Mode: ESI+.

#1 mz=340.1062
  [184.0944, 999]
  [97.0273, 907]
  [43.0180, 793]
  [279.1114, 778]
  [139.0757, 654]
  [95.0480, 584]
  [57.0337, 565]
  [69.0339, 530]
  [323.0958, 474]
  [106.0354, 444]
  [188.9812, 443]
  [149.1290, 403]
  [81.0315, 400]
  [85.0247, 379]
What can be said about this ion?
Tentative composition C12H22NO8S+. Confidence 0.85. tR 6.8 min.
Peak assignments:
  139.0757 = C8H11O2+
  97.0273 = C5H5O2+
  95.0480 = C6H7O+
  69.0339 = C4H5O+
  57.0337 = C3H5O+
  43.0180 = C2H3O+

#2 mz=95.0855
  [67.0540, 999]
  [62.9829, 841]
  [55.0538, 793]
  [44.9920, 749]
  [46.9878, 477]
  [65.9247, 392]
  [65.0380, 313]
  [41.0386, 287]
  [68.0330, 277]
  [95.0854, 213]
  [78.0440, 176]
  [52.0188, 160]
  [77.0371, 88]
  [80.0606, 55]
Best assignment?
Tentative composition C7H11+. The call may need more than this one scan. Some main peaks are unassigned, so the spectrum may be mixed. tR 6.6 min.

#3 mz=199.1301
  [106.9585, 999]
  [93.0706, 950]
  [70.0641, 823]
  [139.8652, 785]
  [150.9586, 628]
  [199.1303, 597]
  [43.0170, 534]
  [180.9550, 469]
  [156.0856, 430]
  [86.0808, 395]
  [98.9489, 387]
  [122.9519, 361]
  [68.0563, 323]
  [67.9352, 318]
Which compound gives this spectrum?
Low-mass fragments fit 43.0170 C2H3O+. No formula scored well. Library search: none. tR 6.7 min.

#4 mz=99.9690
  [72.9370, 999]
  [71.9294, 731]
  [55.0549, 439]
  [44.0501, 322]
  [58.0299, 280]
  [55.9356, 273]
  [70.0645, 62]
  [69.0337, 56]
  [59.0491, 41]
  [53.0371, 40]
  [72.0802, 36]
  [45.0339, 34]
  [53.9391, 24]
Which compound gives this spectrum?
No formula scored well. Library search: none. tR 6.3 min.

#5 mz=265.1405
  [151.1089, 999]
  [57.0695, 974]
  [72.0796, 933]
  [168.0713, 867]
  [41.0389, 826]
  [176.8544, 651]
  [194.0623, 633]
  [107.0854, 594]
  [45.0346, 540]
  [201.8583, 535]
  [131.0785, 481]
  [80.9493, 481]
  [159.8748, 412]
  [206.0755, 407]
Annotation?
Low-mass fragments fit 107.0854 C8H11+, 72.0796 C4H10N+, 57.0695 C4H9+, 45.0346 C2H5O+, 41.0389 C3H5+. No formula scored well. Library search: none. tR 6.8 min.

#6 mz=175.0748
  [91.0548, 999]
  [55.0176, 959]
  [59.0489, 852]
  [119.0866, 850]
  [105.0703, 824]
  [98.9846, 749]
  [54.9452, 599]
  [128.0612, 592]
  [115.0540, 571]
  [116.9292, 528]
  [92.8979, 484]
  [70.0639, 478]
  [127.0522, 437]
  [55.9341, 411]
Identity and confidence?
Losses from the precursor: C2H4O2 to 115.0540. Low-mass fragments fit 115.0540 C9H7+, 105.0703 C8H9+, 91.0548 C7H7+, 70.0639 C4H8N+, 55.0176 C3H3O+. No formula scored well. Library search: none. tR 6.5 min.

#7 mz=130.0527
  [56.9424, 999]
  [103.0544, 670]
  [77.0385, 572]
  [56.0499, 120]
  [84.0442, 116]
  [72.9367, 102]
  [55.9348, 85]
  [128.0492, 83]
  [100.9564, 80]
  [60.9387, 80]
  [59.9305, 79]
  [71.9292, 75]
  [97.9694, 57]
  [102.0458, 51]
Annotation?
No formula scored well. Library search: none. tR 6.8 min.

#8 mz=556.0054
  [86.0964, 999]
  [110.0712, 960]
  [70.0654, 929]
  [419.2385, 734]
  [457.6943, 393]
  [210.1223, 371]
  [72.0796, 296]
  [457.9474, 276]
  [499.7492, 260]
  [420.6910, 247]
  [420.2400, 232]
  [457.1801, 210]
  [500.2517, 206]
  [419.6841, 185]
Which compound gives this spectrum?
Low-mass fragments fit 86.0964 C5H12N+, 72.0796 C4H10N+, 70.0654 C4H8N+. No formula scored well. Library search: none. tR 6.9 min.

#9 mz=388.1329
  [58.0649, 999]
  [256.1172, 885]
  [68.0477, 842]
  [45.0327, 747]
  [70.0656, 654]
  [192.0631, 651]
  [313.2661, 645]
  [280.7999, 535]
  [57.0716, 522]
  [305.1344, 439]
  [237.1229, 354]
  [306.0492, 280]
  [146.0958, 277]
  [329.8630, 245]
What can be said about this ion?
Low-mass fragments fit 146.0958 C10H12N+, 70.0656 C4H8N+, 58.0649 C3H8N+, 45.0327 C2H5O+. No formula scored well. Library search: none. tR 6.9 min.

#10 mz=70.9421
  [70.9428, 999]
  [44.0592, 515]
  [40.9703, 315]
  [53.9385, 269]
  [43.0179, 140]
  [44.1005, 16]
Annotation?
Likely inorganic or metal-containing ion. A better scan would help confirm this. Confidence 0.77. tR 6.9 min.

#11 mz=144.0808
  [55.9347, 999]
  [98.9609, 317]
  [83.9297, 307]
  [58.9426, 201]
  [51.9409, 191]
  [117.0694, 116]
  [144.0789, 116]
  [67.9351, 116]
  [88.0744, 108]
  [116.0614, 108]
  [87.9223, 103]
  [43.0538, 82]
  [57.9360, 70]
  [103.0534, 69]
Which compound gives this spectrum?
Tentative composition C10H10N+. The call may need more than this one scan. Some main peaks are unassigned, so the spectrum may be mixed. tR 6.9 min.

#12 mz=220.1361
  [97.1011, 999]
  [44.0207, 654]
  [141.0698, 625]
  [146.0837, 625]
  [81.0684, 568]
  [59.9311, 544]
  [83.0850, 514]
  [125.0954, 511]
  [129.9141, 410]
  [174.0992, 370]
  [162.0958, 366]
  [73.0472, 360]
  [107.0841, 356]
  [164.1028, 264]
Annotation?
Low-mass fragments fit 97.1011 C7H13+, 83.0850 C6H11+. No formula scored well. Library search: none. tR 6.6 min.

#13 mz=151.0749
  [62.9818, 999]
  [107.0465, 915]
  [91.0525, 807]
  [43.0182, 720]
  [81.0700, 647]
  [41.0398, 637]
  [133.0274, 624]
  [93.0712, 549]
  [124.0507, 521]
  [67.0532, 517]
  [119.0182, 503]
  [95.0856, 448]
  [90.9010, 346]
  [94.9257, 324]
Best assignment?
Likely formula C9H10O2 ([M+H]+, ion C9H11O2+). Some main peaks are unassigned, so the spectrum may be mixed. tR 6.7 min.

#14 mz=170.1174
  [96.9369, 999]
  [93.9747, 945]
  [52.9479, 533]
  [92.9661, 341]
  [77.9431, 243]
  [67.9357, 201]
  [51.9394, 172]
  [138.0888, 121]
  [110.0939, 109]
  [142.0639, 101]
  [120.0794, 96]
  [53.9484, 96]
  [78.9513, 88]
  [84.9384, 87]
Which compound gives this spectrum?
Tentative composition C9H16NO2+. Some main peaks are unassigned, so the spectrum may be mixed. tR 6.6 min.

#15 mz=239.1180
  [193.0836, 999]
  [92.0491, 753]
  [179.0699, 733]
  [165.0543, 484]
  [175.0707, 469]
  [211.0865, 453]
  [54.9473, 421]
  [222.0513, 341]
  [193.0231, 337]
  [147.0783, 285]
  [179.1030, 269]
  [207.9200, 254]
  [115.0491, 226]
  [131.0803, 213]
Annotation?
Losses from the precursor: C2H4 to 211.0865. Low-mass fragments fit 131.0803 C5H11N2O2+, 92.0491 C6H6N+. No formula scored well. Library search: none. tR 6.8 min.

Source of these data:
Source: Homo sapiens
Instrument: 6545 Q-TOF LC/MS
Run details: dose: 5 uL injection; method: reversed-phase LC
Data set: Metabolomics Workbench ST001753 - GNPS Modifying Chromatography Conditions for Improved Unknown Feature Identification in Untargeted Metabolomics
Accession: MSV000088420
